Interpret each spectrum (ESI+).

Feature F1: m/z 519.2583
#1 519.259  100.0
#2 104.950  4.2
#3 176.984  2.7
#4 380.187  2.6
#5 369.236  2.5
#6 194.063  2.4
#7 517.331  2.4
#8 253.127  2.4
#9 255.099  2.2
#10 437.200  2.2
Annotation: Tentative composition C26H40NaO9+. This scan alone may not settle the call. tR 522 s.

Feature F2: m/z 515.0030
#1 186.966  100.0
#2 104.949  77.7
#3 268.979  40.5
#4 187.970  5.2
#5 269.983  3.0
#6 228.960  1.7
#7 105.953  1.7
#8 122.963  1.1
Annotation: Likely inorganic or metal-containing ion. tR 567 s.

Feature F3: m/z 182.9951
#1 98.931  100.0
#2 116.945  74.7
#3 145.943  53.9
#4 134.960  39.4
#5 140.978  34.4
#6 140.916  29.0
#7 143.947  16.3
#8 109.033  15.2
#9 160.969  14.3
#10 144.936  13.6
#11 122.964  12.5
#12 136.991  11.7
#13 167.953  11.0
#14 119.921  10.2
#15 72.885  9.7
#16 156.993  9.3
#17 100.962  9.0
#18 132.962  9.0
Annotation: Likely inorganic or metal-containing ion. tR 592 s.

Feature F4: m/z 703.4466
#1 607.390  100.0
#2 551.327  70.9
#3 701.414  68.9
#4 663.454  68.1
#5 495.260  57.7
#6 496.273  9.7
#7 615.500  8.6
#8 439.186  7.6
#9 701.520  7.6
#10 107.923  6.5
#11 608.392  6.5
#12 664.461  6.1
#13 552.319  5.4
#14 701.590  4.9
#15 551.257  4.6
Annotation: Tentative composition C42H65NaO5P+. tR 515 s.

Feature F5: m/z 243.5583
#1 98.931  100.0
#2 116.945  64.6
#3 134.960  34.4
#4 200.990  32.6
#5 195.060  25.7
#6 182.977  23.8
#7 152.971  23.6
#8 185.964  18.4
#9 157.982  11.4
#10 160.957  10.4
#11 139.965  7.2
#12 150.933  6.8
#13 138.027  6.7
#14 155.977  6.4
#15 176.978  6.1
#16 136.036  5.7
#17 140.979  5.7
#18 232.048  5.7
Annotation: Likely inorganic or metal-containing ion. tR 598 s.

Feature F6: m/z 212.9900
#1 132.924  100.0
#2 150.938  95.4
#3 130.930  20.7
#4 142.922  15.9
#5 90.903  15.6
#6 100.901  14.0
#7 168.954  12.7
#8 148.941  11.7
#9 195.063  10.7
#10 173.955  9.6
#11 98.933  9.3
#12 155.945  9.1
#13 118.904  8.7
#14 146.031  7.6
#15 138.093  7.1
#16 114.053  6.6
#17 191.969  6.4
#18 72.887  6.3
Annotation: Likely inorganic or metal-containing ion. tR 601 s.

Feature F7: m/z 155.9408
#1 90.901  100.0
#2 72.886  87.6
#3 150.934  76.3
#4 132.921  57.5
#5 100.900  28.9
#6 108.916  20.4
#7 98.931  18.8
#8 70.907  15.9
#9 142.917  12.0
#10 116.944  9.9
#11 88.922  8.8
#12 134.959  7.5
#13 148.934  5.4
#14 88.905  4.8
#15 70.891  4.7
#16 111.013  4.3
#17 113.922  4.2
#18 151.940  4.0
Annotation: Likely inorganic or metal-containing ion. tR 581 s.

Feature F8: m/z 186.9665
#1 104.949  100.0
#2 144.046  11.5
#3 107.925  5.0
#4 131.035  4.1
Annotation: Likely inorganic or metal-containing ion. tR 550 s.

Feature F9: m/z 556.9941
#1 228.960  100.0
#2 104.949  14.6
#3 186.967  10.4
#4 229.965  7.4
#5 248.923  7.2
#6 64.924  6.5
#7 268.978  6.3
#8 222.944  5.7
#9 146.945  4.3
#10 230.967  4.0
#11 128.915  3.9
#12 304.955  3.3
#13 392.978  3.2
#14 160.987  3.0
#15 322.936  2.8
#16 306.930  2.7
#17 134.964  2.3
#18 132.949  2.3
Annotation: Likely inorganic or metal-containing ion. tR 573 s.

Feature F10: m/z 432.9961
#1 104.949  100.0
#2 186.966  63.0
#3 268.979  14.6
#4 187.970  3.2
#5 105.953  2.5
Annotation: Likely inorganic or metal-containing ion. tR 567 s.

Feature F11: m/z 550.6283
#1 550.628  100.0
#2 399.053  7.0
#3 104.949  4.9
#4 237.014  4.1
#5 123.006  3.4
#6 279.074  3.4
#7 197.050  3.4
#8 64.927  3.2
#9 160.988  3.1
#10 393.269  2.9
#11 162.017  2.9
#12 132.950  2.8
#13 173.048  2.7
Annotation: Likely inorganic or metal-containing ion. This scan alone may not settle the call. tR 543 s.

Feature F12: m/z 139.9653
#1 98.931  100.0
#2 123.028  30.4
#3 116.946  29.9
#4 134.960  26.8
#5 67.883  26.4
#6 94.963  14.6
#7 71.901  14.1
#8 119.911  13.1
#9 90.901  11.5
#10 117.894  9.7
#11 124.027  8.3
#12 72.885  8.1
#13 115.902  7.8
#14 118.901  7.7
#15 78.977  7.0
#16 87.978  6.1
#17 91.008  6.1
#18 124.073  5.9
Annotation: Likely inorganic or metal-containing ion. tR 584 s.

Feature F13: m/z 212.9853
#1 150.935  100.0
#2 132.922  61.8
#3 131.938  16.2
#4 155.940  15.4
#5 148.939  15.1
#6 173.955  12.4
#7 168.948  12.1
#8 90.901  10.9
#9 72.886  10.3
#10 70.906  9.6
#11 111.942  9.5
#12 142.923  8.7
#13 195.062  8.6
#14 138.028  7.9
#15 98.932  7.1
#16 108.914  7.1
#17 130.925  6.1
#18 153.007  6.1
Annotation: Likely inorganic or metal-containing ion. tR 594 s.

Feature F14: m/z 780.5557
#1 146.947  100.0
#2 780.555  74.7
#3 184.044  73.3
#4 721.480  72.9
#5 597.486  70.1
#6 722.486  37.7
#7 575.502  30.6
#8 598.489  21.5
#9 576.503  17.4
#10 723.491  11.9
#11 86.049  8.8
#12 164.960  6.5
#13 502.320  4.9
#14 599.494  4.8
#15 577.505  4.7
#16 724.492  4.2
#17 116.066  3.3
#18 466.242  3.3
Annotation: Tentative composition C42H80NNaO8P+. tR 554 s.
Assigned peaks: 146.947 C3O5P+; 721.480 C39H71NaO8P+ (C3H9N lost); 722.486 C39H72NaO8P+•; 780.555 precursor

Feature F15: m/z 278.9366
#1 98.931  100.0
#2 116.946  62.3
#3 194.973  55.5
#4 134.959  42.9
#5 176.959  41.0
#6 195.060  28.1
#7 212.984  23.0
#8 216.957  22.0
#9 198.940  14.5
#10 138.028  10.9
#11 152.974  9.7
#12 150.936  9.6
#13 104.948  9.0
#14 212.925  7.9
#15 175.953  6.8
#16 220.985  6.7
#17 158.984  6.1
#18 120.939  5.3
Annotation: Likely inorganic or metal-containing ion. tR 598 s.

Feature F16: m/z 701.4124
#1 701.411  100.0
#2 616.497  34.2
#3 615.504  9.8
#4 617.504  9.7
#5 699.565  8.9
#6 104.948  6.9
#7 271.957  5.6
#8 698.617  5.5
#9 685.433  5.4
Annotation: Tentative composition C42H63KO4P+. This ion alone may not settle the call. tR 507 s.

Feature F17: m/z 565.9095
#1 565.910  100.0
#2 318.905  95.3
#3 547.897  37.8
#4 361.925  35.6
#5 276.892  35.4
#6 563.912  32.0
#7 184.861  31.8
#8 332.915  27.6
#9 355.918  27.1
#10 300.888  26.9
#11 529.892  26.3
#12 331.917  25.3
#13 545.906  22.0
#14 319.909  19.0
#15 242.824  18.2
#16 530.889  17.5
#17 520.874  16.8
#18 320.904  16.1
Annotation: Likely inorganic or metal-containing ion. tR 558 s.

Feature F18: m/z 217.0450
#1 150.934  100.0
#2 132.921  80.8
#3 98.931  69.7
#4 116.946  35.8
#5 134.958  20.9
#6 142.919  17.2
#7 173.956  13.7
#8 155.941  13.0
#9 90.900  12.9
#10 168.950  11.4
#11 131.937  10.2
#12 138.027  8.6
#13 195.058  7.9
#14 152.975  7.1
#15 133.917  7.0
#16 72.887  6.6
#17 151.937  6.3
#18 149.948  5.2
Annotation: Likely inorganic or metal-containing ion. tR 599 s.

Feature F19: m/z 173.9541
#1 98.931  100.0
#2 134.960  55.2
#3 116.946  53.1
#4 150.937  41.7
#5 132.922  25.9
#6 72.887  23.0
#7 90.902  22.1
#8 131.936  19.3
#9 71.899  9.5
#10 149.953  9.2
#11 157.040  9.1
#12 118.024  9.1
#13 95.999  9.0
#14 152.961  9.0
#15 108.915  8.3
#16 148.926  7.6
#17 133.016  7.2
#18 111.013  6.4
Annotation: Likely inorganic or metal-containing ion. tR 583 s.

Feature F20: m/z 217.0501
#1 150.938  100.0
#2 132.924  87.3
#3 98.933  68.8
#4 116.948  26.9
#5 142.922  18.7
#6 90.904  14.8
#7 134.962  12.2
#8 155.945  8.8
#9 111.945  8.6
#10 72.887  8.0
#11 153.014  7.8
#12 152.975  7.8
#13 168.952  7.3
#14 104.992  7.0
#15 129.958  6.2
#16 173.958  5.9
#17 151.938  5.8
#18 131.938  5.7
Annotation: Tentative composition C12H9O4+. Some main peaks are unassigned, so the spectrum may be mixed. tR 600 s.

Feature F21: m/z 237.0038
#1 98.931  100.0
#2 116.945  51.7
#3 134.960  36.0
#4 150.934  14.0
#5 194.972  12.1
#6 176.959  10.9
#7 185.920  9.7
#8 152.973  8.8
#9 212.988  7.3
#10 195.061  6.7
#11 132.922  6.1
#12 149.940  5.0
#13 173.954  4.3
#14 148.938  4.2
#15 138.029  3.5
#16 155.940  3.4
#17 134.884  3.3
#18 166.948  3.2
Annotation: Likely inorganic or metal-containing ion. tR 595 s.

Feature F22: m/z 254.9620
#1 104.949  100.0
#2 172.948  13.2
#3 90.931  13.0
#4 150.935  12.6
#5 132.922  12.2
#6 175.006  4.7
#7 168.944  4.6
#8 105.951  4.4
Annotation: Likely inorganic or metal-containing ion. tR 569 s.

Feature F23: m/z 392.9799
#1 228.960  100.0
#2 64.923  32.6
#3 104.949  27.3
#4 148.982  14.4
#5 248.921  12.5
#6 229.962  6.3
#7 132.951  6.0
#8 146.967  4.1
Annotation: Likely inorganic or metal-containing ion. tR 571 s.

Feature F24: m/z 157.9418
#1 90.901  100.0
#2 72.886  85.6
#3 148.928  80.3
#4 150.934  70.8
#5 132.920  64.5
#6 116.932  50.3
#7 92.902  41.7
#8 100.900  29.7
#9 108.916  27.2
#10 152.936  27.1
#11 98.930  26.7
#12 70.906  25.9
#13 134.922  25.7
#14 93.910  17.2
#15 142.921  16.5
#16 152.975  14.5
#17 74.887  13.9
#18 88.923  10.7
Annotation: Likely inorganic or metal-containing ion. tR 574 s.

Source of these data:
MS platform: impact HD
Run type: medium control
Time: day 2
Material: ground coffee culture extract
Extract: 50% methanol in water
Dataset: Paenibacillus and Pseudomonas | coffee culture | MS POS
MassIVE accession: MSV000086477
